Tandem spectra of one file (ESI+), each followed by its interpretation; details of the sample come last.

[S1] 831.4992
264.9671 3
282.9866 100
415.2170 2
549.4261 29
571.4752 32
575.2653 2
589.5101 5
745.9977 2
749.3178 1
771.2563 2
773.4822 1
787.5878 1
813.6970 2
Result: Tentatively the lipid PI 34:4 (C43H75O13P, [M+H]+). Observed at 14.9 min.
Peaks: m/z 549.4261 C30H62O6P+

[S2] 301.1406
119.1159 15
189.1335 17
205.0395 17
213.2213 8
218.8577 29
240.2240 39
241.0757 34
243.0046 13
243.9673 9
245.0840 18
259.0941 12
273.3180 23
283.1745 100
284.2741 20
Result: Tentative composition C16H22NaO4+. This scan alone may not settle the call. Much of the strong signal is not assigned to this ion. Observed at 14.9 min.

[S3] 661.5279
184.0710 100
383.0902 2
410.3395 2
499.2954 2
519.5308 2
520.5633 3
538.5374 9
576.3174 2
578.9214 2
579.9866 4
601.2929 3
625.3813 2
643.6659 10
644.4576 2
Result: Tentative composition C36H74N2O6P+. Much of the strong signal is not assigned to this ion. Observed at 15.0 min.

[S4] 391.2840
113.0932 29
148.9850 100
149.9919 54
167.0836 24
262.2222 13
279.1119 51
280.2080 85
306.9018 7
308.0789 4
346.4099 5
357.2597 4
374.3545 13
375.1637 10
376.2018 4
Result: Tentative composition C24H39O4+. This scan alone may not settle the call. Much of the strong signal is not assigned to this ion. Observed at 15.0 min.

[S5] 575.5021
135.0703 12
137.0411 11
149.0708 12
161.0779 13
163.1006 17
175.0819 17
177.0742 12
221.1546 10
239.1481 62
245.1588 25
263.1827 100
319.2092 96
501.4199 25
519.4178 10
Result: Tentative composition C37H67O4+. This scan alone may not settle the call. Much of the strong signal is not assigned to this ion. Observed at 15.3 min.

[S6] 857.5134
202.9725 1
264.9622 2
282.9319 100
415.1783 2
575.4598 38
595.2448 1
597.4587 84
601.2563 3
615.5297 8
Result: Tentative composition C43H79NaO13P+. This scan alone may not settle the call. Observed at 15.3 min.
Peaks: m/z 575.4598 C36H64O3P+ | m/z 615.5297 C38H72NaO4+

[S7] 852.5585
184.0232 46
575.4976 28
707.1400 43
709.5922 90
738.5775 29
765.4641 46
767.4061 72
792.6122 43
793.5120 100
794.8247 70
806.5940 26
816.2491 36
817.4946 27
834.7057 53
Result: Tentative composition C43H83NO13P+. Observed at 15.3 min.

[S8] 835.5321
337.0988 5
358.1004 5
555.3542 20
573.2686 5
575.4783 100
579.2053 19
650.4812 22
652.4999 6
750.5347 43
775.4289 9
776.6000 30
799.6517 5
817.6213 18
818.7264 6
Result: Likely formula C43H79O13P ([M+H]+, ion C43H80O13P+). This scan alone may not settle the call. Observed at 15.3 min.
Peaks: m/z 555.3542 C30H51O9+ | m/z 573.2686 C24H46O13P+ | m/z 575.4783 C33H68O5P+ | m/z 650.4812 C42H67O3P+•

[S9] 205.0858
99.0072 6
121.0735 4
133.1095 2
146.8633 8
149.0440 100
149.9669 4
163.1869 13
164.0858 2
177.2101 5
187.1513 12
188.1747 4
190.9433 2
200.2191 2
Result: Tentative composition C12H13O3+. This scan alone may not settle the call. Much of the strong signal is not assigned to this ion. Observed at 15.4 min.

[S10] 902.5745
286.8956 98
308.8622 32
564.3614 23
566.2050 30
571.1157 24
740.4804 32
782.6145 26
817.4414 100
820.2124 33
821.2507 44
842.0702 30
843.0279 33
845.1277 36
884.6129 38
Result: Tentative composition C47H85NO13P+. Another ion of the same compound would help confirm this. Much of the strong signal is not assigned to this ion. Observed at 15.5 min.

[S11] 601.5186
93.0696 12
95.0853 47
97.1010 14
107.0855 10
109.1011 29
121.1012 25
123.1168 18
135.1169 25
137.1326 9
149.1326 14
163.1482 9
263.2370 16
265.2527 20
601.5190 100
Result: Likely formula C39H70O5 ([M+H-H2O]+, ion C39H69O4+). Observed at 15.5 min.
Peaks: m/z 93.0696 C7H9+ | m/z 95.0853 C7H11+ | m/z 97.1010 C7H13+ | m/z 107.0855 C8H11+ | m/z 109.1011 C8H13+ | m/z 121.1012 C9H13+ | m/z 123.1168 C9H15+ | m/z 135.1169 C10H15+ | m/z 137.1326 C10H17+ | m/z 149.1326 C11H17+ | m/z 163.1482 C12H19+ | m/z 263.2370 C18H31O+ | m/z 265.2527 C18H33O+ | m/z 601.5190 precursor

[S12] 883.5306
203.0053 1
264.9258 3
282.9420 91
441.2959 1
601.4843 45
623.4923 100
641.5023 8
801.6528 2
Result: Tentatively the lipid PI 38:6 (C47H79O13P, [M+H]+). Observed at 15.6 min.
Peaks: m/z 601.4843 C38H65O5+

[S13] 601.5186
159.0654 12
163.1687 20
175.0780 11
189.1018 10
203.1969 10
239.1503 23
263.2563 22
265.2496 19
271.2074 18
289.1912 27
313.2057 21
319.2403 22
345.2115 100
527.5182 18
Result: Tentative composition C39H69O4+. This scan alone may not settle the call. Much of the strong signal is not assigned to this ion. Observed at 15.9 min.

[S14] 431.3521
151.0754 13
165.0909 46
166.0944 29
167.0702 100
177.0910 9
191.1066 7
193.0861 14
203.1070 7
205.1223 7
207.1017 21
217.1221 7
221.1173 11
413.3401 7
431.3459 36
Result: Tentative composition C28H47O3+. This scan alone may not settle the call. Observed at 16.0 min.
Peaks: m/z 151.0754 C9H11O2+ | m/z 165.0909 C10H13O2+ | m/z 167.0702 C9H11O3+ | m/z 177.0910 C11H13O2+ | m/z 191.1066 C12H15O2+ | m/z 193.0861 C11H13O3+ | m/z 203.1070 C13H15O2+ | m/z 205.1223 C13H17O2+ | m/z 207.1017 C12H15O3+ | m/z 217.1221 C14H17O2+ | m/z 221.1173 C13H17O3+ | m/z 413.3401 C28H45O2+ (loss of H2O)

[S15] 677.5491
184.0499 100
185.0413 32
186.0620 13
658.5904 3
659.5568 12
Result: Tentative composition C37H76N2O6P+. The selected precursor is its M+2 isotope peak. Observed at 16.0 min.

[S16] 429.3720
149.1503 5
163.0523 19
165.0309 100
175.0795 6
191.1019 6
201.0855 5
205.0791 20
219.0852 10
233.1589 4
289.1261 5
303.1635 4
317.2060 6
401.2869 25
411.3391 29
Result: Composition C29H49O2+; not identified further. This scan alone may not settle the call. Much of the strong signal is not assigned to this ion. Observed at 16.1 min.

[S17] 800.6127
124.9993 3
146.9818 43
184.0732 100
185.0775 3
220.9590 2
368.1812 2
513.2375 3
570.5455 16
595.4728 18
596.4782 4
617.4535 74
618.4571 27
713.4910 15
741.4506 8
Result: Tentative composition C45H87NO8P+. Observed at 16.1 min.
Peaks: m/z 184.0732 C5H15NO4P+ | m/z 570.5455 C35H72NO4+ | m/z 595.4728 C35H66NO4P+• | m/z 617.4535 C34H66O7P+

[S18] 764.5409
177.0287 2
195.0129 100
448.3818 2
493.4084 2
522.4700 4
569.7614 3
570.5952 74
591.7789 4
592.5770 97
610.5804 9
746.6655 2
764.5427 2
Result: Tentative composition C40H79NO10P+. This scan alone may not settle the call. Observed at 16.2 min.

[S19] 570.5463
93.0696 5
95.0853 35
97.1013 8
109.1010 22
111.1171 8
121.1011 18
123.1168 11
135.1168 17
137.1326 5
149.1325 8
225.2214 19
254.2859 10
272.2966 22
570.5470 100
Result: Fragments with one fitting formula: 149.1325 C11H17+, 137.1326 C10H17+, 135.1168 C10H15+, 123.1168 C9H15+, 121.1011 C9H13+, 111.1171 C8H15+, 109.1010 C8H13+, 97.1013 C7H13+, 95.0853 C7H11+, 93.0696 C7H9+. Observed at 16.2 min.

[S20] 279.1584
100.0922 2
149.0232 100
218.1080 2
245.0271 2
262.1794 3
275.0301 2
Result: Likely formula C16H22O4 ([M+H]+, ion C16H23O4+). Observed at 16.5 min.
Possible structures for C16H22O4 [M+H]+ (probability): Diisobutyl phthalate, CC(C)COC(=O)c1ccccc1C(=O)OCC(C)C: 0.29 | Dibutyl phthalate, CCCCOC(=O)c1ccccc1C(=O)OCCCC: 0.08 | Octyl hydrogen phthalate, CCCCCCCCOC(=O)c1ccccc1C(=O)O: 0.07 | none of these: 0.56
Peaks: m/z 149.0232 C8H5O3+

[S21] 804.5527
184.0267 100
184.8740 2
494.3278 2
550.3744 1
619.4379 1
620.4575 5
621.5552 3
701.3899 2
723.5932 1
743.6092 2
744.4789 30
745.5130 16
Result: Tentative composition C46H79NO8P+. This scan alone may not settle the call. Observed at 16.5 min.

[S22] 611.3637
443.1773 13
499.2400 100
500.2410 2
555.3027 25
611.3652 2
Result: Tentative composition C40H52O3P+. Observed at 16.6 min.
Possible structures for C40H51O3P [M+H]+ (probability): CC(C)(C)c1ccc(OP(Oc2ccc(-c3ccccc3)cc2)Oc2ccc(C(C)(C)C)cc2C(C)(C)C)c(C(C)(C)C)c1 (in silico): 0.10 | none of these: 0.90
Peaks: m/z 443.1773 C28H28O3P+ | m/z 499.2400 C32H36O3P+ | m/z 555.3027 C36H44O3P+ (loss of C4H8) | m/z 611.3652 precursor

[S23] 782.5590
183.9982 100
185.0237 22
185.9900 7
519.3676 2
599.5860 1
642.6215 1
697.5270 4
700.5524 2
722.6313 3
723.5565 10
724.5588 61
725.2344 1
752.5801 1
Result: Tentative composition C44H79NO8P+. The selected precursor is its M+2 isotope peak. Observed at 16.6 min.

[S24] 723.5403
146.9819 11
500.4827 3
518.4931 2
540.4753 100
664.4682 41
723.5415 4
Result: Tentatively the lipid SM 34:2;O2 (C39H77N2O6P, [M+Na]+). Observed at 16.8 min.
Peaks: m/z 146.9819 C2H5NaO4P+ | m/z 664.4682 C36H68NNaO6P+ (loss of C3H9N) | m/z 723.5415 precursor

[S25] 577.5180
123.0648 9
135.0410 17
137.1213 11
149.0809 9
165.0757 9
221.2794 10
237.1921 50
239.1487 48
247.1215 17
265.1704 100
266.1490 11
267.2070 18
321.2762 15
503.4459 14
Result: Tentative composition C37H69O4+. This scan alone may not settle the call. Observed at 16.9 min.

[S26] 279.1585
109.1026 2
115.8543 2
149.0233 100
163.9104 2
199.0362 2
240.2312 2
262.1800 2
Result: Tentatively Dibutyl phthalate, CCCCOC(=O)c1ccccc1C(=O)OCCCC or a related isomer (C16H22O4, [M+H]+). Observed at 17.0 min.
Possible structures for C16H22O4 [M+H]+ (probability): Dibutyl phthalate, CCCCOC(=O)c1ccccc1C(=O)OCCCC: 0.52 | Diisobutyl phthalate, CC(C)COC(=O)c1ccccc1C(=O)OCC(C)C: 0.07 | MEHP, CCCCC(CC)COC(=O)c1ccccc1C(=O)O: 0.05 | none of these: 0.36
Peaks: m/z 149.0233 C8H5O3+

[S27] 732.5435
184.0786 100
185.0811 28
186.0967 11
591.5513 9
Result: Tentative composition C40H77NO8P+. The selected precursor is its M+2 isotope peak. Observed at 17.0 min.

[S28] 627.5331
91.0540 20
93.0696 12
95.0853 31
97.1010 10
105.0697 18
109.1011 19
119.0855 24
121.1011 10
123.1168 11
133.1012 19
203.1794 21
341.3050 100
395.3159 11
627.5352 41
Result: Tentative composition C41H71O4+. Observed at 17.1 min.
Peaks: m/z 91.0540 C7H7+ | m/z 93.0696 C7H9+ | m/z 95.0853 C7H11+ | m/z 97.1010 C7H13+ | m/z 105.0697 C8H9+ | m/z 109.1011 C8H13+ | m/z 119.0855 C9H11+ | m/z 121.1011 C9H13+ | m/z 123.1168 C9H15+ | m/z 133.1012 C10H13+ | m/z 203.1794 C15H23+ | m/z 341.3050 C21H41O3+ | m/z 395.3159 C24H43O4+ | m/z 627.5352 precursor

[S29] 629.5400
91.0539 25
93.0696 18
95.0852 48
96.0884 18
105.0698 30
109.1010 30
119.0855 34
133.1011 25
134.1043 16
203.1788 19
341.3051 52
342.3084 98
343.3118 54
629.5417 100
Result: Tentative composition C41H71O4+. The selected precursor is its M+2 isotope peak. Observed at 17.2 min.

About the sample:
Source: Homo sapiens
Mass spectrometer: LTQ Velos ETD
Sample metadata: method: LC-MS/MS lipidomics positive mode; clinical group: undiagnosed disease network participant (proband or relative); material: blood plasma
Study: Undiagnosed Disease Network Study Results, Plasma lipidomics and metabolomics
